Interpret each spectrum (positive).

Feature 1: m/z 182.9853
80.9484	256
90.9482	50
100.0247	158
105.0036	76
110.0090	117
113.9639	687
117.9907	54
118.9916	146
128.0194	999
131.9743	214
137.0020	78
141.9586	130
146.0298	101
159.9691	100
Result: Reads as inorganic or metal-containing ion. A better scan would help confirm this. Eluted at 41 s.

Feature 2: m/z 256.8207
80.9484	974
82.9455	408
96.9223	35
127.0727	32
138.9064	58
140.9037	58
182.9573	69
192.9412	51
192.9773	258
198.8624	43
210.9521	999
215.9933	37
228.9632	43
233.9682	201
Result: Reads as inorganic or metal-containing ion. Eluted at 38 s.

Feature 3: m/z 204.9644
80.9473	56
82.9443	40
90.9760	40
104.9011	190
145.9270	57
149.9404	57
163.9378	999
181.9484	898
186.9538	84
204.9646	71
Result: Reads as inorganic or metal-containing ion. Eluted at 39 s.

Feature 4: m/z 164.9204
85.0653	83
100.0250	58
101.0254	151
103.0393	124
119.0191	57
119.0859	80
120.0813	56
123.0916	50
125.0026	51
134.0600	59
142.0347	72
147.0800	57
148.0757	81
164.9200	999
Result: Unassigned. Eluted at 47 s.

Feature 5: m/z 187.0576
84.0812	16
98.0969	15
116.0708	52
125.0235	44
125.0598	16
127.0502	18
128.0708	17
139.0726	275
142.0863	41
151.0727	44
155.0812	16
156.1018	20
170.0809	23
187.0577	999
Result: Tentative composition C6H12NaO5+. This ion alone may not settle the call. Eluted at 48 s.

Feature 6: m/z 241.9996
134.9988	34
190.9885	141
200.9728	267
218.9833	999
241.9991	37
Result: Reads as inorganic or metal-containing ion. Eluted at 32 s.

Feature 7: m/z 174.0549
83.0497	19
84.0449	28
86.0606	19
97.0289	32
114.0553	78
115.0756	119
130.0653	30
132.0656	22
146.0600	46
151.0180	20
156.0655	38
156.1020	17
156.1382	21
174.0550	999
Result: Ion formula C10H8NO2+; adduct and structure open. A better scan would help confirm this. Eluted at 57 s.

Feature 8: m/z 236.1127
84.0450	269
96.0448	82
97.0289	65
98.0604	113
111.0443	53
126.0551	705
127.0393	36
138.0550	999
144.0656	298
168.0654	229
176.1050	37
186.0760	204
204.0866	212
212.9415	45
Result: [M+H]+ of C9H17NO6; probably Methyl 2-acetamido-2-deoxy-glucopyranoside, COC1OC(CO)C(O)C(O)C1NC(C)=O or a near isomer. Likely class: Organooxygen compounds. Eluted at 53 s.
Peak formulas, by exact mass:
m/z 204.0866 C8H14NO5+ loss of CH4O
m/z 186.0760 C8H12NO4+ loss of CH6O2
m/z 168.0654 C8H10NO3+ loss of CH8O3
m/z 144.0656 C6H10NO3+ loss of C3H8O3
m/z 138.0550 C7H8NO2+ loss of C2H10O4
m/z 126.0551 C6H8NO2+
m/z 111.0443 C6H7O2+
m/z 98.0604 C5H8NO+
m/z 97.0289 C5H5O2+
m/z 96.0448 C5H6NO+
m/z 84.0450 C4H6NO+

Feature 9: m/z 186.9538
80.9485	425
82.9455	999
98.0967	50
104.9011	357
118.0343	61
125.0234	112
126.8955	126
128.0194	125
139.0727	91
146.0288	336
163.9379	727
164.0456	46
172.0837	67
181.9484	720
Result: Reads as inorganic or metal-containing ion. A better scan would help confirm this. Eluted at 42 s.

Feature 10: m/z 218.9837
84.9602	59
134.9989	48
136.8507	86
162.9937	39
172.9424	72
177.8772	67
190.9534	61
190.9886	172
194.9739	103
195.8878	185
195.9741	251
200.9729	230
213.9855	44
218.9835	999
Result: Reads as inorganic or metal-containing ion. Eluted at 33 s.

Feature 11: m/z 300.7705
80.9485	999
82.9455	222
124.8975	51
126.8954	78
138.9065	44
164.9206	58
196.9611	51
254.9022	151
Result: Reads as inorganic or metal-containing ion. Eluted at 37 s.

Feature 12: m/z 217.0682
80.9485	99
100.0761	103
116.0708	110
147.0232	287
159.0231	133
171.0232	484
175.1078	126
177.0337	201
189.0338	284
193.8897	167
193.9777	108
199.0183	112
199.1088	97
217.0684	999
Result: No confident match or formula. Eluted at 51 s.

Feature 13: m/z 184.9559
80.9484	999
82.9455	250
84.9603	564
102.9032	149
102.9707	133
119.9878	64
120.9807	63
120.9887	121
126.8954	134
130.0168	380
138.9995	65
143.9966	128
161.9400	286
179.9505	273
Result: Reads as inorganic or metal-containing ion. Eluted at 42 s.

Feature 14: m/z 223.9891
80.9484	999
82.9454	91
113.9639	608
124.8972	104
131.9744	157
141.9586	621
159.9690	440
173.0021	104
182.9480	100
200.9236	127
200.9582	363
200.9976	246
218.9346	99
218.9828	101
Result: Reads as inorganic or metal-containing ion. Eluted at 34 s.

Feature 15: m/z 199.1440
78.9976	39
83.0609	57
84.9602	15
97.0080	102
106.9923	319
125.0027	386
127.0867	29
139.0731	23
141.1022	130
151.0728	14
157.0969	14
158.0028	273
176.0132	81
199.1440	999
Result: Tentative composition C10H19N2O2+. This ion alone may not settle the call. Eluted at 51 s.

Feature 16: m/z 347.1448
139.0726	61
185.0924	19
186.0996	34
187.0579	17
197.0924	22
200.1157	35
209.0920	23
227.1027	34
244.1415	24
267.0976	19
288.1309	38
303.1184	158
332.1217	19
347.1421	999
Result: Neutral losses: C6H10O5 to 185.0924. Eluted at 49 s.

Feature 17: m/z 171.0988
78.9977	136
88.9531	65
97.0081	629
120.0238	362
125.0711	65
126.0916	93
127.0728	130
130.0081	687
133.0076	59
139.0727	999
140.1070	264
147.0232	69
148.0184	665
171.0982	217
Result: Ion C5H11N6O+, likely [M+H]+ of C5H10N6O; structure open. Much of the strong signal is not assigned to this ion. Eluted at 58 s.

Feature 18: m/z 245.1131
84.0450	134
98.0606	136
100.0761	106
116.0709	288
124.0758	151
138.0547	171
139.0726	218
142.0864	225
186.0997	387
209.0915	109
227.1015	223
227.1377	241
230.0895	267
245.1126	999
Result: Ion C10H17N2O5+, likely [M+H]+ of C10H16N2O5; structure open. Eluted at 49 s.
Ranked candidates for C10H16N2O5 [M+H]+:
Palythine, COC1=C(N)CC(O)(CO)CC1=NCC(=O)O, p=43%
other, p=57%
Peak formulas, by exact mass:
m/z 245.1126 C10H17N2O5+ (precursor)
m/z 230.0895 C9H14N2O5+•
m/z 209.0915 C10H13N2O3+ loss of 2 H2O
m/z 142.0864 C7H12NO2+
m/z 138.0547 C7H8NO2+
m/z 124.0758 C7H10NO+
m/z 116.0709 C5H10NO2+
m/z 100.0761 C5H10NO+
m/z 98.0606 C5H8NO+
m/z 84.0450 C4H6NO+

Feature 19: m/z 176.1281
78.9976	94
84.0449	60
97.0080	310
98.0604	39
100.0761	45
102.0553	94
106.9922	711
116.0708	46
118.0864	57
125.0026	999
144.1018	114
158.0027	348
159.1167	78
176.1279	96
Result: Ion formula C8H18NO3+; adduct and structure open. A better scan would help confirm this. Much of the strong signal is not assigned to this ion. Eluted at 50 s.

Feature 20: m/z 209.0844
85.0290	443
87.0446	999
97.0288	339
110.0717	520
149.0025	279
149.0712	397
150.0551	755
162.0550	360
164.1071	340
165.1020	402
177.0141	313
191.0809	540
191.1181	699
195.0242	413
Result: Low-mass fragments fit 110.0717 C5H8N3+, 87.0446 C4H7O2+. Eluted at 49 s.

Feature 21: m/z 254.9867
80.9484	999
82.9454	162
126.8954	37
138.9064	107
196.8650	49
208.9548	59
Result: Reads as inorganic or metal-containing ion. Eluted at 35 s.

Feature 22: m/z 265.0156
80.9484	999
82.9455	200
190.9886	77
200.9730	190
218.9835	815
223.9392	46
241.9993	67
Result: Reads as inorganic or metal-containing ion. Eluted at 34 s.

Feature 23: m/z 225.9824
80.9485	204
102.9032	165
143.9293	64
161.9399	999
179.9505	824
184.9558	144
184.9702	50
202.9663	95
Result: Reads as inorganic or metal-containing ion. Eluted at 38 s.

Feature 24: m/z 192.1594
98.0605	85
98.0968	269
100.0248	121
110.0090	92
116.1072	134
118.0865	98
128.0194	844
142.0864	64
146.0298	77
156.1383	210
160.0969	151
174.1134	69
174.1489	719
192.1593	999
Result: Ion formula C9H22NO3+; adduct and structure open. Likely class: Organonitrogen compounds. Eluted at 47 s.
Peak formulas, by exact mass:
m/z 192.1593 C9H22NO3+ (precursor)
m/z 174.1489 C9H20NO2+ loss of H2O
m/z 156.1383 C9H18NO+ loss of 2 H2O
m/z 118.0865 C5H12NO2+ loss of C4H10O
m/z 116.1072 C6H14NO+ loss of C3H8O2
m/z 98.0968 C6H12N+ loss of C3H10O3
m/z 98.0605 C5H8NO+ loss of C4H14O2

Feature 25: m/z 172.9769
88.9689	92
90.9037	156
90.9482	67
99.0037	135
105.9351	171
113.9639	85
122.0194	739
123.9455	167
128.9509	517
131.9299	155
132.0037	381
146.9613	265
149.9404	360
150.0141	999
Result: Reads as inorganic or metal-containing ion. Eluted at 53 s.

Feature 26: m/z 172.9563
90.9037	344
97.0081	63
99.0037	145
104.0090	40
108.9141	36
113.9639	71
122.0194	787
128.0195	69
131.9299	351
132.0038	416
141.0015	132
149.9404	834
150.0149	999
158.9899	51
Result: Reads as iron adduct ion (FeC4H6N2Cl+). A better scan would help confirm this. Eluted at 32 s.

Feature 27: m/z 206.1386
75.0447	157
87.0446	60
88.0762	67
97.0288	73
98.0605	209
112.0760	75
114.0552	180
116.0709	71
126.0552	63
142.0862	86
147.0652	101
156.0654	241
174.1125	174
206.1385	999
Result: Ion formula C9H20NO4+; adduct and structure open. Eluted at 56 s.
Peak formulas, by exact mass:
m/z 206.1385 C9H20NO4+ (precursor)
m/z 174.1125 C8H16NO3+ loss of CH4O
m/z 147.0652 C6H11O4+ loss of C3H9N
m/z 142.0862 C7H12NO2+ loss of C2H8O2
m/z 126.0552 C6H8NO2+ loss of C3H12O2
m/z 116.0709 C5H10NO2+ loss of C4H10O2
m/z 112.0760 C6H10NO+ loss of C3H10O3
m/z 98.0605 C5H8NO+
m/z 97.0288 C5H5O2+
m/z 88.0762 C4H10NO+
m/z 87.0446 C4H7O2+
m/z 75.0447 C3H7O2+

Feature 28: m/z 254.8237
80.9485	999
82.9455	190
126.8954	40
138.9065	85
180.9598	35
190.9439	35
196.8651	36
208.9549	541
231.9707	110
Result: Reads as inorganic or metal-containing ion. Eluted at 44 s.

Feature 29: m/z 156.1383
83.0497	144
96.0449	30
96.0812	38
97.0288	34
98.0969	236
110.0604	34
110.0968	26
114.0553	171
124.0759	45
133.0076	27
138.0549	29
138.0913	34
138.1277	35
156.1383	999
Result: Ion C9H18NO+, likely [M+H]+ of C9H17NO; structure open. Eluted at 53 s.
Peak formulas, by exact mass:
m/z 156.1383 C9H18NO+ (precursor)
m/z 138.1277 C9H16N+ loss of H2O
m/z 110.0968 C7H12N+ loss of C2H6O
m/z 98.0969 C6H12N+ loss of C3H6O
m/z 96.0812 C6H10N+ loss of C3H8O
m/z 83.0497 C5H7O+ loss of C4H11N

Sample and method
Source given for the study: environmental samples
MS platform: Q Exactive
Preparation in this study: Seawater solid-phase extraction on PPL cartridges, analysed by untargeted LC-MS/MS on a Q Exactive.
Extract: PPL solid-phase extraction
Material: coastal sea water DOM
Title: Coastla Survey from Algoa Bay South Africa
